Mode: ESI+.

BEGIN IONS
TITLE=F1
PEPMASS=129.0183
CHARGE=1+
70.001 26
74.038 20
82.065 18
83.049 248
83.060 47
83.069 104
84.045 194
87.008 999 C3H3O3+ loss of C2H2O
87.044 41
101.060 162
101.079 32
105.019 92
111.008 38
111.044 110
111.064 24
129.018 635 C5H5O4+ precursor
END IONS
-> Ion formula probably C5H5O4+. tR 296 s.
Structure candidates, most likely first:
0.05 2-methylidene-1,3-dioxane-4,6-dione, C=C1OC(=O)CC(=O)O1 as [M+H]+
0.05 Acetonedicarboxylic acid, O=C(O)CC(=O)CC(=O)O as [M+H-H2O]+
0.04 3-acetyloxy-3-oxopropanoic acid, CC(=O)OC(=O)CC(=O)O as [M+H-H2O]+
0.03 1,4-dioxepine-5,7-dione, O=C1CC(=O)OC=CO1 as [M+H]+
0.83 other

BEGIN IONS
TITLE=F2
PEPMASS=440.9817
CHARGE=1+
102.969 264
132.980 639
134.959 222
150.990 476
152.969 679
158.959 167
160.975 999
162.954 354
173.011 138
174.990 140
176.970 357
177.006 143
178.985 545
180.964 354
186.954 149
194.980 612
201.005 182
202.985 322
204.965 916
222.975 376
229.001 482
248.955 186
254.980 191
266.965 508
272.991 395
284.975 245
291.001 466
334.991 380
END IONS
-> Likely inorganic or metal-containing ion. tR 291 s.

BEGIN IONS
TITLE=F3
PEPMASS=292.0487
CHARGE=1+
74.006 115 C2H4NS+
86.006 196 C3H4NS+
114.001 159 C4H4NOS+
116.017 183 C4H6NOS+
120.012 368 C3H6NO2S+
129.996 377 C4H4NO2S+
130.065 139 C9H8N+
132.012 848 C4H6NO2S+
132.081 163 C9H10N+
140.017 130 C6H6NOS+
144.012 358 C5H6NO2S+
144.081 112 C10H10N+
158.027 126 C6H8NO2S+
159.092 367
160.007 203 C5H6NO3S+
172.006 260 C6H6NO3S+
178.017 162 C5H8NO4S+
186.022 181 C7H8NO3S+
188.002 999 C6H6NO4S+
190.017 560 C6H8NO4S+
214.017 133 C8H8NO4S+ loss of C2H6O3
218.012 345 C7H8NO5S+ loss of C3H6O2
220.028 200 C7H10NO5S+ loss of C3H4O2
232.028 283 C8H10NO5S+ loss of C2H4O2
246.043 181 C9H12NO5S+ loss of CH2O2
260.023 125 C9H10NO6S+ loss of CH4O
275.103 171
292.049 738 C10H14NO7S+ precursor
END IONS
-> Ion formula probably C10H14NO7S+. A better scan would help confirm this. tR 293 s.

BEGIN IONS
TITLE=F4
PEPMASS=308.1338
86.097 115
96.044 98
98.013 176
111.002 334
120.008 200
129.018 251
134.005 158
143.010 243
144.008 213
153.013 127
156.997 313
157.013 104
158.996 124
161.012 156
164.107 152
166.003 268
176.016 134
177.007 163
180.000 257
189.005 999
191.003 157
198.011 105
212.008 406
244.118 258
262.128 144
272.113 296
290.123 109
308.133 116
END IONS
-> Ion formula probably C12H22NO8+. A better scan would help confirm this. Much of the strong signal is not assigned to this ion. tR 290 s.

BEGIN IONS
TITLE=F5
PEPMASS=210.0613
81.034 45 C5H5O+
82.065 31
83.049 28
84.045 135
87.044 109 C4H7O2+
102.948 28
111.008 54 C5H3O3+ loss of CH9NO4
118.050 30
121.065 36
122.060 34
124.076 137
129.018 999 C5H5O4+ loss of CH7NO3
136.040 33
136.076 62
138.055 57
139.003 271
146.060 43
147.029 350 C5H7O5+ loss of CH5NO2
150.055 58
150.092 54
157.013 434 C6H5O5+ loss of 2 H2O + NH3
162.093 30
164.071 203
164.108 135
175.024 96 C6H7O6+ loss of H2O + NH3
182.117 44
192.066 117
192.103 156
END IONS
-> Likely Citric acid, O=C(O)CC(O)(CC(=O)O)C(=O)O (C6H8O7, [M+NH4]+). Likely class: Carboxylic acids and derivatives. tR 296 s.
Structure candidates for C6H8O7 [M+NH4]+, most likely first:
0.87 Citric acid, O=C(O)CC(O)(CC(=O)O)C(=O)O
0.13 other

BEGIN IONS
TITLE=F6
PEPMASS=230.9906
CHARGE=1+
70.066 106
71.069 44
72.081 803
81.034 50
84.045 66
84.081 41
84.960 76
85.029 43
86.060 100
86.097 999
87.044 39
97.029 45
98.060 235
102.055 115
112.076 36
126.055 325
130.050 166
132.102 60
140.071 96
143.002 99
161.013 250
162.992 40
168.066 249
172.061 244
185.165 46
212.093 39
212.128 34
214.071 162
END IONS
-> Formula: undetermined. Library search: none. tR 289 s.

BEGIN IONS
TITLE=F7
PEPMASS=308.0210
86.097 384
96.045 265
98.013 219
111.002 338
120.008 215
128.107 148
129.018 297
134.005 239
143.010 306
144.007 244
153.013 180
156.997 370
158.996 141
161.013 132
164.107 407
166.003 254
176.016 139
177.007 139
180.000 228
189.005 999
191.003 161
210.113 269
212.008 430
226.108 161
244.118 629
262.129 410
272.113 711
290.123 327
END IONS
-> Fragments with one fitting formula: 129.018 C5H5O4+, 96.045 C5H6NO+, 86.097 C5H12N+. Possible markers: 86.097 (leucine or isoleucine immonium). Formula: undetermined. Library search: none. tR 297 s.

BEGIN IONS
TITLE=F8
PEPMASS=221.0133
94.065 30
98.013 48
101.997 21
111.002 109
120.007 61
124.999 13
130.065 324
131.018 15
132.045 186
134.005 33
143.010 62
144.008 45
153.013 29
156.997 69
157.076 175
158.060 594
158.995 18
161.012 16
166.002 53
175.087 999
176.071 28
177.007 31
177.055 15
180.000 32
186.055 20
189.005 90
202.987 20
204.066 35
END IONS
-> Formula: undetermined. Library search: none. tR 290 s.

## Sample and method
Sample origin: Solanum lycopersicum
MS platform: Q Exactive
Preparation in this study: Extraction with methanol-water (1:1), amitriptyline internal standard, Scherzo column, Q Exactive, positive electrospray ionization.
Run details: extract: methanol-water (1:1); material: Locular Tissue; method: Scherzo column, positive ESI, Q Exactive
Dataset: Tomato Endophyte Positive Mode
